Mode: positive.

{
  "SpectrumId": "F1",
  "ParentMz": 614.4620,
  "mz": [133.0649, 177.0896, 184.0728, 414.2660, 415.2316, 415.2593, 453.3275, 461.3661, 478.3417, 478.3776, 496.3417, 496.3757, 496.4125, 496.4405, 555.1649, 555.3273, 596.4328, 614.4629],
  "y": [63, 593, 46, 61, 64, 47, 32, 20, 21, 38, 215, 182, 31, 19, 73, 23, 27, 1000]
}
Tentative formulas, best first: C34H64NO8+, score 0.35. Eluted at 237 s.

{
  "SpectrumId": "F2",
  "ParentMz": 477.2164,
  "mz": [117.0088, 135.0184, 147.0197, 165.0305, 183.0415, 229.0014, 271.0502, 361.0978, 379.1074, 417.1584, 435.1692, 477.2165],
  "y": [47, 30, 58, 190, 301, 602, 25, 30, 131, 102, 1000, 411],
  "ann": ["", "", "C5H8O3P+", "C5H10O4P+", "", "C5H11O6P2+", "", "", "C15H25O7P2+", "C19H31O6P2+", "C19H33O7P2+", "C22H39O7P2+ (precursor)"]
}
Best ion formula, uncertain: C22H39O7P2+. Likely class: Benzene and substituted derivatives. Eluted at 238 s.

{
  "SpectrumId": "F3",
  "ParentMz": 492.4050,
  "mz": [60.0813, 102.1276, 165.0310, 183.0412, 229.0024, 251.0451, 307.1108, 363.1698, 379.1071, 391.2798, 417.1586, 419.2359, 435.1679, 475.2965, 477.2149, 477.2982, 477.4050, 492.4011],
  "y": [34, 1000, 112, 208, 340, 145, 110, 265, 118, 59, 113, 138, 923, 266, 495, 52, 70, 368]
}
Best ion formula, uncertain: C30H54NO4+. This scan alone may not settle the call. Much of the strong signal is not assigned to this ion. Eluted at 239 s.

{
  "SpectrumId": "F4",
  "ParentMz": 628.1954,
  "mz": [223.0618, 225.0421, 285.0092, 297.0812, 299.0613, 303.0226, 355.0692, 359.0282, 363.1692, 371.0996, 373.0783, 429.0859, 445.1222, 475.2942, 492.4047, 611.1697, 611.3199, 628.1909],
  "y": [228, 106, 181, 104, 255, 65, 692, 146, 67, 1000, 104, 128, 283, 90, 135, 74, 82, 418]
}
Likely siloxane background ion. Eluted at 239 s.

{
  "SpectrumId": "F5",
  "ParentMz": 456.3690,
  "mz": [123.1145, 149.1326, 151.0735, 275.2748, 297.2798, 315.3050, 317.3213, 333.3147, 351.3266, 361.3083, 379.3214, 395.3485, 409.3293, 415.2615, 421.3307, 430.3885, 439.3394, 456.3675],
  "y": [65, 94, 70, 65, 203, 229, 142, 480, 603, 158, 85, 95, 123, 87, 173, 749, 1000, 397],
  "ann": ["", "C11H17+", "", "C20H35+", "C19H37O2+", "C23H39+", "C23H41+", "C23H41O+", "C23H43O2+", "C24H41O2+", "C24H43O3+", "C25H47O3+", "C25H45O4+", "", "C26H45O4+", "", "C26H47O5+", "C26H50NO5+ (precursor)"]
}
Likely formula C26H46O5 ([M+NH4]+, ion C26H50NO5+). This scan alone may not settle the call. Eluted at 243 s.
Ranked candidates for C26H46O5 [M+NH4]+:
CCCCCCCCCCCCCCCCCC=C1CC(CO)(COC(C)=O)OC1=O: 41%
other: 59%

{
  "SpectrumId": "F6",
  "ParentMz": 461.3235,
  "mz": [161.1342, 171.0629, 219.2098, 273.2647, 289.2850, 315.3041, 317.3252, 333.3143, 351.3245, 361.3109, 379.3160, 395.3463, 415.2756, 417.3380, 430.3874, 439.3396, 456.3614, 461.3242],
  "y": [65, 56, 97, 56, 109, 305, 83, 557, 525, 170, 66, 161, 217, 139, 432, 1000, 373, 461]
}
Composition C26H46NaO5+; not identified further. This ion alone may not settle the call. Eluted at 244 s.

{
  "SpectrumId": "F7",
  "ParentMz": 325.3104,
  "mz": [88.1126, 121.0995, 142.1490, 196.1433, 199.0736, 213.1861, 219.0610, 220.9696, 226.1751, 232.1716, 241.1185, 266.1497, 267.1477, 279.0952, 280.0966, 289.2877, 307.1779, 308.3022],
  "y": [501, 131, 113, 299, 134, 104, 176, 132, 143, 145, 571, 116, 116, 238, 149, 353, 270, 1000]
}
Composition C21H41O2+; not identified further. This ion alone may not settle the call. Eluted at 246 s.

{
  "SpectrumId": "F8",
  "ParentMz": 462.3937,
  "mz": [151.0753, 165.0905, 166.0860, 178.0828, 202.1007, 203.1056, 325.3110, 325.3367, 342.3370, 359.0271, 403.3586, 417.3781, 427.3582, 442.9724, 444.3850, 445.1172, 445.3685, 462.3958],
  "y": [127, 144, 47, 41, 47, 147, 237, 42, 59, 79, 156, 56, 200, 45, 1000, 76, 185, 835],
  "ann": ["C9H11O2+", "C10H13O2+", "C9H12NO2+", "", "", "C13H15O2+", "C21H41O2+", "", "C21H44NO2+", "", "C27H47O2+", "", "C29H47O2+", "", "C29H50NO2+", "", "C29H49O3+", "C29H52NO3+ (precursor)"]
}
Best ion formula, uncertain: C29H52NO3+. This scan alone may not settle the call. Eluted at 247 s.

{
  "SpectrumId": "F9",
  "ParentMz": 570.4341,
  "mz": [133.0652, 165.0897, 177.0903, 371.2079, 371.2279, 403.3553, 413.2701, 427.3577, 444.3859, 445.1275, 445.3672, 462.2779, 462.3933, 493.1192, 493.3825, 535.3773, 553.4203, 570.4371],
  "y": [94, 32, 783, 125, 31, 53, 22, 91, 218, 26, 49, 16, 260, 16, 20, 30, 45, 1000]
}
Tentative formulas, best first: C32H60NO7+, score 0.29. Eluted at 248 s.

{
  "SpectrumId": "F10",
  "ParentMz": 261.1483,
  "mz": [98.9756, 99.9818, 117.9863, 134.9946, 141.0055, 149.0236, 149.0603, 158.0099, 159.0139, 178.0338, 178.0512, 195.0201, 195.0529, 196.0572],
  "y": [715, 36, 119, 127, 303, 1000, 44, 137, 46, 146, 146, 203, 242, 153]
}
Best ion formula, uncertain: C16H21O3+. This ion alone may not settle the call. Much of the strong signal is not assigned to this ion. Eluted at 249 s.

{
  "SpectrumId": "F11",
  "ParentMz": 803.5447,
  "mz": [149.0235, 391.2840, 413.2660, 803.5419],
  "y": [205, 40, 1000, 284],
  "ann": ["C8H5O3+", "", "", "C48H76NaO8+ (precursor)"]
}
Best ion formula, uncertain: C48H76NaO8+. Likely class: Benzene and substituted derivatives. Eluted at 250 s.

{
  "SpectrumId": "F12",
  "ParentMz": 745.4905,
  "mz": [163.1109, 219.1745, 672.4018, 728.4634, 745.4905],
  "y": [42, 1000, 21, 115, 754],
  "ann": ["C11H15O+", "C15H23O+", "", "C44H62N3O6+", "C44H65N4O6+ (precursor)"]
}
Tentatively CC(C)(C)c1cc(Cn2c(=O)n(Cc3cc(C(C)(C)C)c(O)c(C(C)(C)C)c3)c(=O)n(Cc3cc(C(C)(C)C)c(O)c(C(C)(C)C)c3)c2=O)ccc1O (C44H61N3O6, [M+NH4]+). Likely class: Benzene and substituted derivatives. Eluted at 255 s.
Ranked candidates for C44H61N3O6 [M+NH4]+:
CC(C)(C)c1cc(Cn2c(=O)n(Cc3cc(C(C)(C)C)c(O)c(C(C)(C)C)c3)c(=O)n(Cc3cc(C(C)(C)C)c(O)c(C(C)(C)C)c3)c2=O)ccc1O: 67%
other: 33%

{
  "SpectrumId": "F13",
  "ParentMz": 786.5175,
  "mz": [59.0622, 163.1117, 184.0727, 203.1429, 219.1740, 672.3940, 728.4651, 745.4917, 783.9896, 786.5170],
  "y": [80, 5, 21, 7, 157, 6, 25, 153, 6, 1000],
  "ann": ["", "", "C7H10N3O3+", "C14H19O+", "C15H23O+", "", "C44H62N3O6+", "C44H65N4O6+", "", "C46H68N5O6+ (precursor)"]
}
Best ion formula, uncertain: C46H68N5O6+. This ion alone may not settle the call. Eluted at 255 s.

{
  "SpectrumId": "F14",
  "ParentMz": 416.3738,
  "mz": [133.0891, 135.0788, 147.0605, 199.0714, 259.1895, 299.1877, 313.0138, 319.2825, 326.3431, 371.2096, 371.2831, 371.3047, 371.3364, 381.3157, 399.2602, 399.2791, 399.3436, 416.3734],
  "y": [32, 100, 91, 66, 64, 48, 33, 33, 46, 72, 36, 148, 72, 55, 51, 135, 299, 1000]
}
Best ion formula, uncertain: C24H50NO4+. This scan alone may not settle the call. Eluted at 256 s.

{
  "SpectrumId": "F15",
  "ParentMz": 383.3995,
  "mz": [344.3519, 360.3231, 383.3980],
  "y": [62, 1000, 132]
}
Composition C24H51N2O+; not identified further. This scan alone may not settle the call. Much of the strong signal is not assigned to this ion. Eluted at 272 s.

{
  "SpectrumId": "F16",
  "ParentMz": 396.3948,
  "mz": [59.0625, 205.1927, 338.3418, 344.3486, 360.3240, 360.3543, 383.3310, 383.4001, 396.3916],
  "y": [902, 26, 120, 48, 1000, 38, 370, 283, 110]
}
Best ion formula, uncertain: C24H50N3O+. This ion alone may not settle the call. Much of the strong signal is not assigned to this ion. Eluted at 272 s.

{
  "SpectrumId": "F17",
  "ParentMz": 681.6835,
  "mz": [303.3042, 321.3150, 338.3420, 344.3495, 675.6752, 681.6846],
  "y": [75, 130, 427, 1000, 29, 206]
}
Tentative formulas, best first: C43H89N2O3+, score 0.50. If right, neutral C43H88N2O3, [M+H]+. Assuming C43H89N2O3+: fragments: 344.3495 C21H46NO2+, 338.3420 C22H44NO+, 321.3150 C22H41O+, 303.3042 C22H39+. Eluted at 273 s.

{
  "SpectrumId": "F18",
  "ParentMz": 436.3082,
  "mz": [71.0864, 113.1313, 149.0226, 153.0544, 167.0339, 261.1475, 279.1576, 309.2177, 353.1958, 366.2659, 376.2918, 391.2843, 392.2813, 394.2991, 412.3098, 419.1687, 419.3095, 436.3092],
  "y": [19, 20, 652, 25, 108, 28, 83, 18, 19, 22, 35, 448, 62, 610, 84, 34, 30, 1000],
  "ann": ["", "", "C8H5O3+", "", "C8H7O4+", "C16H21O3+", "C16H23O4+", "", "", "", "", "C24H39O4+", "C23H38NO4+", "", "", "", "", "C25H42NO5+ (precursor)"]
}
Best ion formula, uncertain: C25H42NO5+. May be an in-source fragment. Eluted at 275 s.

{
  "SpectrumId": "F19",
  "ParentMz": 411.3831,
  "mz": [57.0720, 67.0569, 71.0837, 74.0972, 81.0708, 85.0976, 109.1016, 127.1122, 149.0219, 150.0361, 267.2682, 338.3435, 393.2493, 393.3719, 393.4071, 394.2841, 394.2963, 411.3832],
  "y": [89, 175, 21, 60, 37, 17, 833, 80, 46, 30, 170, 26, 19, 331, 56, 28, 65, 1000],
  "ann": ["", "", "", "", "C6H9+", "", "C8H13+", "C8H15O+", "", "", "C18H35O+", "", "", "C26H49O2+", "", "", "", "C26H51O3+ (precursor)"]
}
Composition C26H51O3+; not identified further. Likely class: Fatty Acyls. This scan alone may not settle the call. Eluted at 277 s.

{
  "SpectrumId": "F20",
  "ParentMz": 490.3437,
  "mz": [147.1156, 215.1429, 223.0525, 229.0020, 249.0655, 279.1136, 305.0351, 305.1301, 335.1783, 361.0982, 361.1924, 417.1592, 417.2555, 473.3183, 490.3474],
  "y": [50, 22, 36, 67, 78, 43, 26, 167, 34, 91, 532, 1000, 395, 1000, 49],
  "ann": ["C11H15+", "", "", "", "C13H14O3P+", "C15H20O3P+", "", "C17H22O3P+", "", "", "C21H30O3P+", "", "C25H38O3P+", "C29H46O3P+", "C29H49NO3P+ (precursor)"]
}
Best ion formula, uncertain: C29H49NO3P+. Likely class: Benzene and substituted derivatives. Eluted at 280 s.
Ranked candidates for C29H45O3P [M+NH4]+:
bis(2,4-ditert-butylphenyl) methyl phosphite, COP(Oc1ccc(C(C)(C)C)cc1C(C)(C)C)Oc1ccc(C(C)(C)C)cc1C(C)(C)C: 30%
CC(C)(C)c1ccc(OP(C)(=O)Oc2ccc(C(C)(C)C)cc2C(C)(C)C)c(C(C)(C)C)c1: 11%
other: 59%

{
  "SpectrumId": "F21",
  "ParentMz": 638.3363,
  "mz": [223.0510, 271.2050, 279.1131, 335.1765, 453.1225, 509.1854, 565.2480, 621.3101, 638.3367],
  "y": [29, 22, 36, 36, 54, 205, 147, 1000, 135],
  "ann": ["", "", "", "", "C21H27O7P2+", "C25H35O7P2+", "C29H43O7P2+", "C33H51O7P2+", "C33H54NO7P2+ (precursor)"]
}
Best ion formula, uncertain: C33H54NO7P2+. Eluted at 280 s.
Ranked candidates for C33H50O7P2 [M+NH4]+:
CC(C)(C)c1ccc(OP2OCC3(CO2)COP(=O)(Oc2ccc(C(C)(C)C)cc2C(C)(C)C)OC3)c(C(C)(C)C)c1: 39%
other: 61%

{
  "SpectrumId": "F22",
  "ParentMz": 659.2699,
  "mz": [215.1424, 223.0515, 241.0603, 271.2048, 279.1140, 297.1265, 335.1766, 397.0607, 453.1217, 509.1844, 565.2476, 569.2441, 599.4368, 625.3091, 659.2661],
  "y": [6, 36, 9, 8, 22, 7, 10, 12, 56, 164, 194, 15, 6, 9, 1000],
  "ann": ["", "", "", "C19H27O+", "", "", "", "", "", "", "", "", "", "", "C33H50KO7P2+ (precursor)"]
}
Best ion formula, uncertain: C33H50KO7P2+. This ion alone may not settle the call. Eluted at 285 s.

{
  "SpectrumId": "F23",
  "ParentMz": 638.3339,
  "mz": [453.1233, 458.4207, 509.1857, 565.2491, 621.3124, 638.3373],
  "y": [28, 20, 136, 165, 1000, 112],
  "ann": ["", "", "C25H35O7P2+", "C29H43O7P2+", "C33H51O7P2+", "C33H54NO7P2+ (precursor)"]
}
Best ion formula, uncertain: C33H54NO7P2+. This ion alone may not settle the call. Eluted at 301 s.

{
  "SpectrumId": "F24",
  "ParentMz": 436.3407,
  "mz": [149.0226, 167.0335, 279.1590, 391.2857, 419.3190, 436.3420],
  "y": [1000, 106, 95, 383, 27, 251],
  "ann": ["C8H5O3+", "C8H7O4+", "C16H23O4+", "C24H39O4+", "", "C26H46NO4+ (precursor)"]
}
Likely formula C26H42O4 ([M+NH4]+, ion C26H46NO4+). Likely class: Benzene and substituted derivatives. This scan alone may not settle the call. Eluted at 303 s.

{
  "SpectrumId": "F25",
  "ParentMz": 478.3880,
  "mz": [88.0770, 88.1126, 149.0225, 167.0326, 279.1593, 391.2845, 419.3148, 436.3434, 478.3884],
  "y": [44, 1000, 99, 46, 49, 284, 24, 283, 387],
  "ann": ["C4H10NO+", "C5H14N+", "C8H5O3+", "C8H7O4+", "C16H23O4+", "C24H39O4+", "", "C26H46NO4+", "C29H52NO4+ (precursor)"]
}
Best ion formula, uncertain: C29H52NO4+. Eluted at 303 s.

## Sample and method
Organism or sample type: Mus musculus
Treatment: maternal Western diet plus BPA
Time: 10 months
Material: plasma
Project: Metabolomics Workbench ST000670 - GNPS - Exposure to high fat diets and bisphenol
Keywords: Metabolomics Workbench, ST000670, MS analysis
